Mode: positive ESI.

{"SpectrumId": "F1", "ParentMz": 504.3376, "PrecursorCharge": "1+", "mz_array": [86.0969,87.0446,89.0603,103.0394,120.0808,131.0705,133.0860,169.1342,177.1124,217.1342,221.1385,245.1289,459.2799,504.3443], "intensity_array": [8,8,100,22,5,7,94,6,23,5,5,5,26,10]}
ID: [M+NH4]+ of C22H46O11; best candidate, uncertain: CCOCCOCCOCCOCCOCCOCCOCCOCCOCCOCCO. Class: Organooxygen compounds. Estimated probability 0.61. Retention time: 4.0 min.
Possible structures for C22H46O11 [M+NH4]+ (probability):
- 61% CCOCCOCCOCCOCCOCCOCCOCCOCCOCCOCCO
- 3% OCCOCCOCCOCCOCCCCOCCOCCOCCOCCOCCO
- 36% none of these
Peak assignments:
- 504.3443 precursor
- 459.2799 C20H43O11+ (C2H7N lost)
- 221.1385 C10H21O5+
- 177.1124 C8H17O4+
- 131.0705 C6H11O3+
- 103.0394 C4H7O3+
- 89.0603 C4H9O2+
- 87.0446 C4H7O2+

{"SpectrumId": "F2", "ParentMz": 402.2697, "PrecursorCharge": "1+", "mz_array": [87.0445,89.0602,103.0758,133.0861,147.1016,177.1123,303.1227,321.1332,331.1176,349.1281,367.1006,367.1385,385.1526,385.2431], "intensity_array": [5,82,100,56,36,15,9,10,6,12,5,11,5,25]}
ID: Tentatively COCCOCCOCCOCCOCCOCCOCCOCCO or a related isomer (C17H36O9, [M+NH4]+). Estimated probability 0.52. Retention time: 4.1 min.
Possible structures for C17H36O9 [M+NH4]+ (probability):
- 35% COCCOCCOCCOCCOCCOCCOCCOCCO
- 65% none of these
Peak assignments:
- 385.2431 C17H37O9+ (NH3 lost)
- 177.1123 C8H17O4+
- 147.1016 C7H15O3+
- 103.0758 C5H11O2+
- 89.0602 C4H9O2+
- 87.0445 C4H7O2+

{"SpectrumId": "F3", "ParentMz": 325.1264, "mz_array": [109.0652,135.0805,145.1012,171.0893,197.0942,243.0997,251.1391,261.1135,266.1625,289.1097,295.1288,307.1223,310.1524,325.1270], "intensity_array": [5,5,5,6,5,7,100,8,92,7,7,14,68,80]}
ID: By mass alone: 109.0652 C7H9O+. Retention time: 3.5 min.

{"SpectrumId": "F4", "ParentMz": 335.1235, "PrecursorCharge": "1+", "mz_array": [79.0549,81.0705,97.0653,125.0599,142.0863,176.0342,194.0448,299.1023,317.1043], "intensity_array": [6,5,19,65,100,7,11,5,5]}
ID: Tentative composition C16H19N2O6+. Estimated probability 0.80. Retention time: 4.0 min.
Peak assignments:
- 299.1023 C16H15N2O4+ (2 H2O lost)
- 194.0448 C9H8NO4+
- 176.0342 C9H6NO3+
- 142.0863 C7H12NO2+
- 125.0599 C7H9O2+
- 97.0653 C6H9O+
- 81.0705 C6H9+
- 79.0549 C6H7+

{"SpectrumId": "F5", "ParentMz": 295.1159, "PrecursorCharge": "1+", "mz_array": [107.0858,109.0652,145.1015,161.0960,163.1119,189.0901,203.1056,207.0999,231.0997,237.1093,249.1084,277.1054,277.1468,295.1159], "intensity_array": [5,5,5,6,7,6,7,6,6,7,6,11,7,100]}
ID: C13H20NaO6+; most likely C13H20O6 as [M+Na]+. No structure assigned. This ion alone may not settle the call. Estimated probability 0.72. Retention time: 4.0 min.
Peak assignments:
- 295.1159 precursor
- 277.1054 C13H18NaO5+ (H2O lost)
- 237.1093 C11H18NaO4+ (C2H2O2 lost)
- 231.0997 C12H16NaO3+ (CH2O2 + H2O lost)
- 207.0999 C10H16NaO3+ (C3H4O3 lost)
- 163.1119 C11H15O+
- 161.0960 C11H13O+
- 109.0652 C7H9O+
- 107.0858 C8H11+

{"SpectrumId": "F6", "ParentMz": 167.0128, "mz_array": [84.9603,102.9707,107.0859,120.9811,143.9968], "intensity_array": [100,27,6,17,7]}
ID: Reads as inorganic or metal-containing ion. Estimated probability 0.80. Retention time: 4.0 min.

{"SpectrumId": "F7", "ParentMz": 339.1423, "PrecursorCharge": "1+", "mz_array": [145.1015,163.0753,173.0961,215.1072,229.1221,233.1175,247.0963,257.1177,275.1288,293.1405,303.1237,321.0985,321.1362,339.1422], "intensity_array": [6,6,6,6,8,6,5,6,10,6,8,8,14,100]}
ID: Tentative composition C15H24NaO7+. A better scan would help confirm this. Estimated probability 0.77. Retention time: 3.8 min.
Peak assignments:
- 339.1422 precursor
- 247.0963 C14H15O4+ (CH9NaO3 lost)
- 233.1175 C14H17O3+
- 215.1072 C14H15O2+
- 173.0961 C12H13O+
- 163.0753 C10H11O2+

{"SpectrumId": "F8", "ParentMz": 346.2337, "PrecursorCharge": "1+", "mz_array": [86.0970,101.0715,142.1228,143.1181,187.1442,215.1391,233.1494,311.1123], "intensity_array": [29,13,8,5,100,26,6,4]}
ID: Tentatively Thr-Ile-Leu, CCC(C)C(NC(=O)C(N)C(C)O)C(=O)NC(CC(C)C)C(=O)O or a related isomer (C16H31N3O5, [M+H]+). Class: Polypeptides. Estimated probability 0.51. Retention time: 4.1 min.
Possible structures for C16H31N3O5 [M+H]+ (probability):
- 8% Thr-Ile-Leu, CCC(C)C(NC(=O)C(N)C(C)O)C(=O)NC(CC(C)C)C(=O)O
- 5% Thr-Ile-Ile, CCC(C)C(NC(=O)C(NC(=O)C(N)C(C)O)C(C)CC)C(=O)O
- 5% Thr-Leu-Leu, CC(C)CC(NC(=O)C(CC(C)C)NC(=O)C(N)C(C)O)C(=O)O
- 4% Thr-Leu-Ile, CCC(C)C(NC(=O)C(CC(C)C)NC(=O)C(N)C(C)O)C(=O)O
- 78% none of these
Peak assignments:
- 233.1494 C10H21N2O4+
- 215.1391 C10H19N2O3+
- 187.1442 C9H19N2O2+
- 143.1181 C7H15N2O+
- 142.1228 C8H16NO+
- 101.0715 C4H9N2O+
- 86.0970 C5H12N+

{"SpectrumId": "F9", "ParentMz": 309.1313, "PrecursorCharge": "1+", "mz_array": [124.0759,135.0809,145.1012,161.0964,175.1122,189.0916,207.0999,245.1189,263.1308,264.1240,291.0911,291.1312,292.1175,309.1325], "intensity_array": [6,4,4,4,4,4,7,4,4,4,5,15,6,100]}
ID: By mass alone: 124.0759 C7H10NO+. Retention time: 3.5 min.

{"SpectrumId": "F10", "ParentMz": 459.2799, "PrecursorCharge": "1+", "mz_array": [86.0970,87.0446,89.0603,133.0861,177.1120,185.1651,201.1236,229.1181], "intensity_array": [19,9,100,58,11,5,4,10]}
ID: By mass alone: 89.0603 C4H9O2+, 87.0446 C4H7O2+, 86.0970 C5H12N+. Commonly read as 89.0603 (polyethylene glycol unit), 86.0970 (leucine or isoleucine immonium), though other structures fit. Retention time: 4.1 min.

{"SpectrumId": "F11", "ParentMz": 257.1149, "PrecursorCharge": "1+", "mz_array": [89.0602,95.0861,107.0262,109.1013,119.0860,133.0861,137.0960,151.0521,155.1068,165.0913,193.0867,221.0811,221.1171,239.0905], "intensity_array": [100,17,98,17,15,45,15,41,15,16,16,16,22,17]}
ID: [M+H]+ of C10H21ClO5; best candidate, uncertain: 2-[2-[2-[2-(2-chloroethoxy)ethoxy]ethoxy]ethoxy]ethanol, OCCOCCOCCOCCOCCCl. Class: Organooxygen compounds. Estimated probability 0.53. Retention time: 4.0 min.
Possible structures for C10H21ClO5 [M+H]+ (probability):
- 53% 2-[2-[2-[2-(2-chloroethoxy)ethoxy]ethoxy]ethoxy]ethanol, OCCOCCOCCOCCOCCCl
- 47% none of these
Peak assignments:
- 155.1068 C9H15O2+
- 151.0521 C6H12ClO2+
- 137.0960 C9H13O+
- 119.0860 C9H11+
- 109.1013 C8H13+
- 107.0262 C4H8ClO+
- 95.0861 C7H11+
- 89.0602 C4H9O2+

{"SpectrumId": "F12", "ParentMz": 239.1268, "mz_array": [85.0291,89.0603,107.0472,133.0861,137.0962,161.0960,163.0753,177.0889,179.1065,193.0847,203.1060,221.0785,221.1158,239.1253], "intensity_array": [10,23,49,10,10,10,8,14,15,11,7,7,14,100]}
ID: Neutral losses: H2O to 221.1158, 2 H2O to 203.1060, C2H6O to 193.0847, C2H4O2 to 179.1065. By mass alone: 137.0962 C9H13O+, 89.0603 C4H9O2+, 85.0291 C4H5O2+. Commonly read as 89.0603 (polyethylene glycol unit), though other structures fit. Retention time: 3.5 min.

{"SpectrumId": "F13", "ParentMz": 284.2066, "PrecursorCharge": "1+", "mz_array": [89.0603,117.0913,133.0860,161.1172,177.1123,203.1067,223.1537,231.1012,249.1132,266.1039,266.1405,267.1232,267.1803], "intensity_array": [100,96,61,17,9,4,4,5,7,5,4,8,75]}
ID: Tentatively 3,6,9,12,15-Pentaoxaheptadecan-1-ol, CCOCCOCCOCCOCCOCCO or a related isomer (C12H26O6, [M+NH4]+). Class: Organooxygen compounds. Estimated probability 0.51. Retention time: 3.9 min.
Possible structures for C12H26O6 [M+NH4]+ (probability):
- 34% 3,6,9,12,15-Pentaoxaheptadecan-1-ol, CCOCCOCCOCCOCCOCCO
- 66% none of these
Peak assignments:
- 267.1803 C12H27O6+ (NH3 lost)
- 223.1537 C10H23O5+ (C2H7NO lost)
- 117.0913 C6H13O2+
- 89.0603 C4H9O2+

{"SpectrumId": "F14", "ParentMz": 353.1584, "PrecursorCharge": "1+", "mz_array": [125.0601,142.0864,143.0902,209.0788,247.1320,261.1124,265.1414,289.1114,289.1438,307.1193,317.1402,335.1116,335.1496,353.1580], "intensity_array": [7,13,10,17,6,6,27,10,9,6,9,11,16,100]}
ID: Tentative composition C18H25O7+. A better scan would help confirm this. Estimated probability 0.71. Retention time: 4.1 min.
Peak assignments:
- 353.1580 precursor
- 335.1496 C18H23O6+ (H2O lost)
- 289.1438 C17H21O4+ (CH2O2 + H2O lost)
- 261.1124 C15H17O4+ (C3H8O3 lost)
- 125.0601 C7H9O2+

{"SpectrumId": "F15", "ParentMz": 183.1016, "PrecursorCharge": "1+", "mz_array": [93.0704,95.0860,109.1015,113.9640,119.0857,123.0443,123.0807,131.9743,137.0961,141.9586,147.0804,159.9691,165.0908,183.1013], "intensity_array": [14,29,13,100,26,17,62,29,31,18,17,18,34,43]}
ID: C10H15O3+; most likely C10H14O3 as [M+H]+. No structure assigned. Estimated probability 0.78. Retention time: 3.7 min.
Peak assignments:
- 183.1013 precursor
- 165.0908 C10H13O2+ (H2O lost)
- 147.0804 C10H11O+ (2 H2O lost)
- 137.0961 C9H13O+ (CH2O2 lost)
- 123.0443 C7H7O2+ (C3H8O lost)
- 119.0857 C9H11+ (CH2O2 + H2O lost)
- 109.1015 C8H13+ (C2H2O3 lost)
- 95.0860 C7H11+ (C3H4O3 lost)
- 93.0704 C7H9+ (C3H6O3 lost)

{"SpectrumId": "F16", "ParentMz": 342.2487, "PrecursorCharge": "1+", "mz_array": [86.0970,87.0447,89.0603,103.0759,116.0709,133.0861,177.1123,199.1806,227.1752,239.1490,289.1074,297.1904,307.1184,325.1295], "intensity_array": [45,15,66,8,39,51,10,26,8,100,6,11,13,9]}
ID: Tentative composition C15H36NO7+. Estimated probability 0.81. Retention time: 3.6 min.
Peak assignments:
- 297.1904 C13H29O7+ (C2H7N lost)
- 239.1490 C10H23O6+
- 177.1123 C8H17O4+
- 103.0759 C5H11O2+
- 89.0603 C4H9O2+
- 87.0447 C4H7O2+

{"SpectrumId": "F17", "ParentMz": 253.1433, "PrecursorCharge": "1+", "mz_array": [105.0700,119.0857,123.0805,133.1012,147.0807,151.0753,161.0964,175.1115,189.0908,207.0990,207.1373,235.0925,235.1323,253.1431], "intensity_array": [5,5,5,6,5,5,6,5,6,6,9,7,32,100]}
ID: C14H21O4+; most likely C14H20O4 as [M+H]+. No structure assigned. Estimated probability 0.85. Retention time: 3.8 min.
Peak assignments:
- 253.1431 precursor
- 235.1323 C14H19O3+ (H2O lost)
- 189.0908 C12H13O2+ (C2H8O2 lost)
- 175.1115 C12H15O+ (C2H6O3 lost)
- 161.0964 C11H13O+ (C3H8O3 lost)
- 151.0753 C9H11O2+
- 147.0807 C10H11O+
- 119.0857 C9H11+
- 105.0700 C8H9+

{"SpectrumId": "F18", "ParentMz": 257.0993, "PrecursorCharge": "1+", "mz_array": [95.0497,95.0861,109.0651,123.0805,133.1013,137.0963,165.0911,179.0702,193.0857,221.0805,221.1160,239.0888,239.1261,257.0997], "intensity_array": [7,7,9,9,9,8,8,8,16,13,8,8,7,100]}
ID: Neutral losses: H2O to 239.0888. By mass alone: 95.0861 C7H11+, 95.0497 C6H7O+. Retention time: 3.5 min.

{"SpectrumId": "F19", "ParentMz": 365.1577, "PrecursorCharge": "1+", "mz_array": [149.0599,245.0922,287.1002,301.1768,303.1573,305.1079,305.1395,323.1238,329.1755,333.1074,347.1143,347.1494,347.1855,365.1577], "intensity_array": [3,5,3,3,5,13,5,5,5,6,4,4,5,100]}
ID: No annotation. Retention time: 4.2 min.

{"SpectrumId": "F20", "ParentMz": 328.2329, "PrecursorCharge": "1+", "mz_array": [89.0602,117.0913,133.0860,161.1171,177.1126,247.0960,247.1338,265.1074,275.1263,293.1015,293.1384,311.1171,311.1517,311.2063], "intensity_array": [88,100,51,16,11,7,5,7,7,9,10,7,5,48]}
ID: [M+NH4]+ of C14H30O7, probably CCOCCOCCOCCOCCOCCOCCO. Class: Organooxygen compounds. Estimated probability 0.71. Retention time: 4.2 min.
Possible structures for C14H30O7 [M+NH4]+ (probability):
- 71% CCOCCOCCOCCOCCOCCOCCO
- 29% none of these
Peak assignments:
- 311.2063 C14H31O7+ (NH3 lost)
- 177.1126 C8H17O4+
- 161.1171 C8H17O3+ (piece *CCOCCOCCOCC)
- 117.0913 C6H13O2+ (piece *CCOCCOCC)
- 89.0602 C4H9O2+

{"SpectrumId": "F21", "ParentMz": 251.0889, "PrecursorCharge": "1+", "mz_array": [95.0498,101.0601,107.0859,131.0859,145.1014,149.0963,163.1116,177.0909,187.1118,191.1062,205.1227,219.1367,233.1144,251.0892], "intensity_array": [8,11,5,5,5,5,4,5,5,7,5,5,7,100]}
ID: By mass alone: 149.0963 C10H13O+, 107.0859 C8H11+, 101.0601 C5H9O2+, 95.0498 C6H7O+. Retention time: 4.1 min.

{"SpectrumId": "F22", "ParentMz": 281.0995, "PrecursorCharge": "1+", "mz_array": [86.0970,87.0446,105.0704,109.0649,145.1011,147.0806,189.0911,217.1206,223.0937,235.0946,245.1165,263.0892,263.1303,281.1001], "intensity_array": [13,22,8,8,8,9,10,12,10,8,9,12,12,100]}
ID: C10H21N2O3S2+; most likely C10H20N2O3S2 as [M+H]+. No structure assigned. Class: Carboxylic acids and derivatives. A better scan would help confirm this. Estimated probability 0.83. Retention time: 3.7 min.
Possible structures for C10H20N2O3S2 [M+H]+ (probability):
- 12% CCC(C)C(NC(=O)C(N)CSSC)C(=O)O (in silico)
- 4% CSSCC(N)C(=O)NC(CC(C)C)C(=O)O (in silico)
- 84% none of these
Peak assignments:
- 281.1001 precursor
- 263.0892 C10H19N2O2S2+ (H2O lost)
- 235.0946 C9H19N2OS2+ (CH2O2 lost)
- 223.0937 C8H19N2OS2+ (C2H2O2 lost)
- 147.0806 C10H11O+
- 109.0649 C7H9O+
- 105.0704 C8H9+
- 87.0446 C4H7O2+
- 86.0970 C5H12N+

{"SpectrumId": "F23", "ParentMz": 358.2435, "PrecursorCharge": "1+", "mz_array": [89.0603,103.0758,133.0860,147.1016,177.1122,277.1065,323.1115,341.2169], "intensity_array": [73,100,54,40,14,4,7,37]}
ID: [M+NH4]+ of C15H32O8, probably COCCOCCOCCOCCOCCOCCOCCO. Class: Organooxygen compounds. Estimated probability 0.75. Retention time: 3.9 min.
Possible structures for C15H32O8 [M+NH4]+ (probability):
- 75% COCCOCCOCCOCCOCCOCCOCCO
- 25% none of these
Peak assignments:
- 341.2169 C15H33O8+ (NH3 lost)
- 177.1122 C8H17O4+
- 147.1016 C7H15O3+ (piece *CCOCCOCCOC)
- 103.0758 C5H11O2+ (piece *CCOCCOC)
- 89.0603 C4H9O2+

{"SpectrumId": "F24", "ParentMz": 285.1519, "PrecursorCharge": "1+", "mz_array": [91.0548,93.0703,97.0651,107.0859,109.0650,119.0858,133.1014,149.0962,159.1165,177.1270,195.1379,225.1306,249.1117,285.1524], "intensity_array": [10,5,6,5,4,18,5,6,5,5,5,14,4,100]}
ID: Tentative composition C15H25O3S+. Estimated probability 0.85. Retention time: 4.0 min.
Peak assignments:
- 285.1524 precursor
- 225.1306 C13H21OS+ (C2H4O2 lost)
- 195.1379 C12H19O2+ (C3H6OS lost)
- 177.1270 C12H17O+
- 159.1165 C12H15+
- 149.0962 C10H13O+
- 119.0858 C9H11+
- 109.0650 C7H9O+
- 107.0859 C8H11+
- 97.0651 C6H9O+
- 93.0703 C7H9+
- 91.0548 C7H7+

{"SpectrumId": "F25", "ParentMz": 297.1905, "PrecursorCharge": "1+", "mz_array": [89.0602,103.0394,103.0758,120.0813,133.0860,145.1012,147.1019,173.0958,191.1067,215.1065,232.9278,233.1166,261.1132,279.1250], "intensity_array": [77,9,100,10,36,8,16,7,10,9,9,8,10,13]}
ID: Candidate ion formulas, none certain: C13H29O7+ 0.67. Top candidate: [M+H]+ of C13H28O7. Under C13H29O7+: assigned ions: 147.1019 C7H15O3+, 103.0758 C5H11O2+, 103.0394 C4H7O3+, 89.0602 C4H9O2+. Retention time: 3.6 min.

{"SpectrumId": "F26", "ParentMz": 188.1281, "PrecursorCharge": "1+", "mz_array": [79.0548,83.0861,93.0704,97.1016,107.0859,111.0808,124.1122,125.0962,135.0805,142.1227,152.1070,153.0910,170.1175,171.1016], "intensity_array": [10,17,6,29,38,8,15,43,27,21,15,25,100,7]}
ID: [M+H]+ of C9H17NO3; best candidate, uncertain: 9-amino-9-oxononanoic acid, NC(=O)CCCCCCCC(=O)O. Class: Fatty Acyls. Estimated probability 0.53. Retention time: 3.9 min.
Possible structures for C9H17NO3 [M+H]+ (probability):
- 53% 9-amino-9-oxononanoic acid, NC(=O)CCCCCCCC(=O)O
- 7% 8-amino-7-oxononanoic acid, CC(N)C(=O)CCCCCC(=O)O
- 5% 8-amino-2-methyl-8-oxooctanoic acid, CC(CCCCCC(N)=O)C(=O)O
- 35% none of these
Peak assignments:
- 171.1016 C9H15O3+ (NH3 lost)
- 170.1175 C9H16NO2+ (H2O lost)
- 153.0910 C9H13O2+ (H2O + NH3 lost)
- 152.1070 C9H14NO+ (2 H2O lost)
- 142.1227 C8H16NO+ (CH2O2 lost)
- 125.0962 C8H13O+ (CH5NO2 lost)
- 124.1122 C8H14N+ (CH2O2 + H2O lost)
- 111.0808 C7H11O+ (C2H7NO2 lost)
- 107.0859 C8H11+ (CH7NO3 lost)
- 97.1016 C7H13+ (C2H5NO3 lost)
- 93.0704 C7H9+ (C2H9NO3 lost)
- 83.0861 C6H11+
- 79.0548 C6H7+

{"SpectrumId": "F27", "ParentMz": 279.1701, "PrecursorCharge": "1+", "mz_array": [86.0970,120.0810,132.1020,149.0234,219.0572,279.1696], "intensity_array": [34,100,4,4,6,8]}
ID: Tentatively H-Phe-Leu-OH, CC(C)CC(NC(=O)C(N)Cc1ccccc1)C(=O)O or a related isomer (C15H22N2O3, [M+H]+). Class: Carboxylic acids and derivatives. Estimated probability 0.53. Retention time: 3.8 min.
Peak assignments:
- 279.1696 precursor
- 149.0234 C8H5O3+
- 132.1020 C6H14NO2+
- 120.0810 C8H10N+
- 86.0970 C5H12N+

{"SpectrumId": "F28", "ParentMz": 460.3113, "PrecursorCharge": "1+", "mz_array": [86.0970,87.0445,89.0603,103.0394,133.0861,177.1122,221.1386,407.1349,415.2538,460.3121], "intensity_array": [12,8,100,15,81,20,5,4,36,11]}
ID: [M+NH4]+ of C20H42O10; best candidate, uncertain: PEG-10EO, CCOCCOCCOCCOCCOCCOCCOCCOCCOCCO. Class: Organooxygen compounds. Estimated probability 0.53. Retention time: 3.8 min.
Possible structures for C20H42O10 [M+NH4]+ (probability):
- 53% PEG-10EO, CCOCCOCCOCCOCCOCCOCCOCCOCCOCCO
- 47% none of these
Peak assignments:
- 460.3121 precursor
- 415.2538 C18H39O10+ (C2H7N lost)
- 221.1386 C10H21O5+
- 177.1122 C8H17O4+
- 103.0394 C4H7O3+
- 89.0603 C4H9O2+
- 87.0445 C4H7O2+

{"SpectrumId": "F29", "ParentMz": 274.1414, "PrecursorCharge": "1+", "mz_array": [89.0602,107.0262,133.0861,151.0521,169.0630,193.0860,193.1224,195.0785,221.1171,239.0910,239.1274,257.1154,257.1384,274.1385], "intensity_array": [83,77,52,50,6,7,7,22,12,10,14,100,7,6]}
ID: [M+NH4]+ of C10H21ClO5, probably 2-[2-[2-[2-(2-chloroethoxy)ethoxy]ethoxy]ethoxy]ethanol, OCCOCCOCCOCCOCCCl. Class: Organooxygen compounds. Estimated probability 0.71. Retention time: 4.0 min.
Possible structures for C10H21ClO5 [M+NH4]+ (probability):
- 71% 2-[2-[2-[2-(2-chloroethoxy)ethoxy]ethoxy]ethoxy]ethanol, OCCOCCOCCOCCOCCCl
- 29% none of these
Peak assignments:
- 257.1154 C10H22ClO5+ (NH3 lost)
- 195.0785 C8H16ClO3+ (piece *CCOCCOCCOCCCl)
- 169.0630 C6H14ClO3+ (piece *OCCOCCOCCCl)
- 107.0262 C4H8ClO+ (piece *CCOCCCl)
- 89.0602 C4H9O2+ (piece *CCOCCO)

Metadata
Source given for the study: environmental samples
Mass spectrometer: Q Exactive
Material: seawater dissolved organic matter
Method: DDA acquisition, positive mode
Study: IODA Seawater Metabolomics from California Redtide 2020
